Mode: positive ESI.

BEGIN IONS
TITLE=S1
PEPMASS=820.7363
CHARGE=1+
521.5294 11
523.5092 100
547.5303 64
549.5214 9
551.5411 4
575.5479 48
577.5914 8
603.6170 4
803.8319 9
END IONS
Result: Ion formula C51H98NO6+; adduct and structure open. Likely class: Glycerolipids. A better scan would help confirm this. (p = 0.96). Retention time: 1641 s.
Annotated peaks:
- m/z 577.5914 C39H77O2+
- m/z 523.5092 C34H67O3+
- m/z 521.5294 C35H69O2+

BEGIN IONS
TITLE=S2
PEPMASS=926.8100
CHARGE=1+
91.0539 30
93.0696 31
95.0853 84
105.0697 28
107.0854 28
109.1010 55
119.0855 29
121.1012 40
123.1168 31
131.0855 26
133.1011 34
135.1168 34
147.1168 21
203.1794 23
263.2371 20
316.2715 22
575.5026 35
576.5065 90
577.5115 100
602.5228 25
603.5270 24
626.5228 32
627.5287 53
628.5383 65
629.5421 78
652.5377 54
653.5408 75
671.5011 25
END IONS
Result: Best ion formula, uncertain: C59H106NO6+. What was isolated is the M+2 isotope of that ion. Retention time: 1652 s.

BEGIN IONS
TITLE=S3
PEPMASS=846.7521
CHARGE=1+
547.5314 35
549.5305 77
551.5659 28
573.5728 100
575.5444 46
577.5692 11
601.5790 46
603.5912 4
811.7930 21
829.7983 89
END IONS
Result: Ion formula C53H100NO6+; adduct and structure open. A better scan would help confirm this. Retention time: 1643 s.

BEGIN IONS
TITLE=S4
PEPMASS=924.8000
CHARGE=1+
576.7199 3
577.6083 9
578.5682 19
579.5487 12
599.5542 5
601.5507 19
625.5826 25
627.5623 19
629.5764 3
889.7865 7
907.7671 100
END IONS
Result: Ion formula C59H106NO6+; adduct and structure open. A better scan would help confirm this. Retention time: 1646 s.

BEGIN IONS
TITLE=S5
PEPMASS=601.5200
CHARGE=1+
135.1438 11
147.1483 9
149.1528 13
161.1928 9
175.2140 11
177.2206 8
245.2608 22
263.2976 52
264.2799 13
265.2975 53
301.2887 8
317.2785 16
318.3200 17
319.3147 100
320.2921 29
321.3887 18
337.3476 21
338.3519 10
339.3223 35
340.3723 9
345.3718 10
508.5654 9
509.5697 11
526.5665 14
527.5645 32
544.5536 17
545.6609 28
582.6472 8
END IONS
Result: Best ion formula, uncertain: C39H69O4+. A better scan would help confirm this. Retention time: 1645 s.

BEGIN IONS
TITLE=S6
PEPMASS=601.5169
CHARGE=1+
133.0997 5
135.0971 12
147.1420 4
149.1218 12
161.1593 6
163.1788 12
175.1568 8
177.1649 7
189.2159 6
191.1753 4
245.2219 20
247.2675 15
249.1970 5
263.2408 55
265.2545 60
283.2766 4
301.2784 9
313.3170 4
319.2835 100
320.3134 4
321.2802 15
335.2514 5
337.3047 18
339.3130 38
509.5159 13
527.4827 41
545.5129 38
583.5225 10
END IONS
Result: Best ion formula, uncertain: C39H69O4+. Retention time: 1636 s.

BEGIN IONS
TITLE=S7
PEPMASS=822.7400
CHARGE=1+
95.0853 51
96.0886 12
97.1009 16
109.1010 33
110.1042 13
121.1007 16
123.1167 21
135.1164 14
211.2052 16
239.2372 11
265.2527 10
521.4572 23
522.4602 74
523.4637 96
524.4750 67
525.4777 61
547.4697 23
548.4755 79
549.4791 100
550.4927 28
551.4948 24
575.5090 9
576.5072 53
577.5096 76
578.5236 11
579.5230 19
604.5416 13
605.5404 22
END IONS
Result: Fragments with one fitting formula: 135.1164 C10H15+, 123.1167 C9H15+, 121.1007 C9H13+, 109.1010 C8H13+, 97.1009 C7H13+, 95.0853 C7H11+. Retention time: 1633 s.

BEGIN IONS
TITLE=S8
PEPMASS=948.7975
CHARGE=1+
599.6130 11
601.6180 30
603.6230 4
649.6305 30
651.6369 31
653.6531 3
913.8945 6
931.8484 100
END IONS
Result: Best ion formula, uncertain: C61H106NO6+. A better scan would help confirm this. Retention time: 1630 s.

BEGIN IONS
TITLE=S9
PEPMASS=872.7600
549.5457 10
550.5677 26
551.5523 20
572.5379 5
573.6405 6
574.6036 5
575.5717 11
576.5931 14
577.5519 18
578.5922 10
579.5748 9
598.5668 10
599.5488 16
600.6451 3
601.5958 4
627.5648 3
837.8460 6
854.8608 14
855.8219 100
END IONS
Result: Ion formula C55H100NO6+; adduct and structure open. What was isolated is the M+2 isotope of that ion. Retention time: 1627 s.

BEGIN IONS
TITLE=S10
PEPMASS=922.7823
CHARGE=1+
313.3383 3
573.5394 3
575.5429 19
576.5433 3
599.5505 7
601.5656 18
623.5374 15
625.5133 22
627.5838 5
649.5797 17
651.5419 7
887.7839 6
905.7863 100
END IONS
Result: Best ion formula, uncertain: C59H104NO6+. Retention time: 1627 s.

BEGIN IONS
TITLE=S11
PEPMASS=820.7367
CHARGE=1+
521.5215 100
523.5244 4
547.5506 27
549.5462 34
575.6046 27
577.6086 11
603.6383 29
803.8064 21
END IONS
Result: Best ion formula, uncertain: C51H98NO6+. Retention time: 1631 s.

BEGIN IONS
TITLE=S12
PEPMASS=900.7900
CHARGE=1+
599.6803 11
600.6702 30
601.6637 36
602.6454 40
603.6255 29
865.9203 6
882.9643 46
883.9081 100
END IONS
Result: Best ion formula, uncertain: C57H104NO6+. What was isolated is the M+2 isotope of that ion. Retention time: 1639 s.

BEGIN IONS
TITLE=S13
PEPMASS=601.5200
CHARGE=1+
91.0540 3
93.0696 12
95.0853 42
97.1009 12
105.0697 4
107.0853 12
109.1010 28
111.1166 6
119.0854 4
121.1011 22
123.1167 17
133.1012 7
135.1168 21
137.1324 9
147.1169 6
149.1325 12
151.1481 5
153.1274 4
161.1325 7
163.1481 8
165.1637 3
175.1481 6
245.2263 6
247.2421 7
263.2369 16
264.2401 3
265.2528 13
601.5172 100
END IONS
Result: Ion C39H69O4+, likely [M+H-H2O]+ of C39H70O5; structure open. (p = 0.84). Retention time: 1645 s.
Annotated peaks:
- m/z 601.5172 precursor
- m/z 265.2528 C18H33O+
- m/z 263.2369 C18H31O+
- m/z 247.2421 C18H31+
- m/z 245.2263 C18H29+
- m/z 175.1481 C13H19+
- m/z 165.1637 C12H21+
- m/z 163.1481 C12H19+
- m/z 161.1325 C12H17+
- m/z 153.1274 C10H17O+
- m/z 151.1481 C11H19+
- m/z 149.1325 C11H17+
- m/z 147.1169 C11H15+
- m/z 137.1324 C10H17+
- m/z 135.1168 C10H15+
- m/z 133.1012 C10H13+
- m/z 123.1167 C9H15+
- m/z 121.1011 C9H13+
- m/z 119.0854 C9H11+
- m/z 111.1166 C8H15+
- m/z 109.1010 C8H13+
- m/z 107.0853 C8H11+
- m/z 105.0697 C8H9+
- m/z 97.1009 C7H13+
- m/z 95.0853 C7H11+
- m/z 93.0696 C7H9+
- m/z 91.0540 C7H7+

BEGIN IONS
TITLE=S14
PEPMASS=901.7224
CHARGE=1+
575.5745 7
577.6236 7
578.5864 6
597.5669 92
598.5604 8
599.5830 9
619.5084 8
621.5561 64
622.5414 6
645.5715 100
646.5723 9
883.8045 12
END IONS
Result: Ion formula C57H98NaO6+; adduct and structure open. A better scan would help confirm this. Retention time: 1633 s.

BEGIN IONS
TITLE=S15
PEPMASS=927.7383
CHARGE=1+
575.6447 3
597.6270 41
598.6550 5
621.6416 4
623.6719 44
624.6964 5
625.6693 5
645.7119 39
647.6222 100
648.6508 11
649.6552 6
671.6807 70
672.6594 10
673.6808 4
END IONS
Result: Best ion formula, uncertain: C59H100NaO6+. A better scan would help confirm this. Retention time: 1630 s.

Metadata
Species: Homo sapiens
Instrument: LTQ Velos ETD
Material: blood plasma
Clinical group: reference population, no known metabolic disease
Method: LC-MS/MS lipidomics positive mode
Study: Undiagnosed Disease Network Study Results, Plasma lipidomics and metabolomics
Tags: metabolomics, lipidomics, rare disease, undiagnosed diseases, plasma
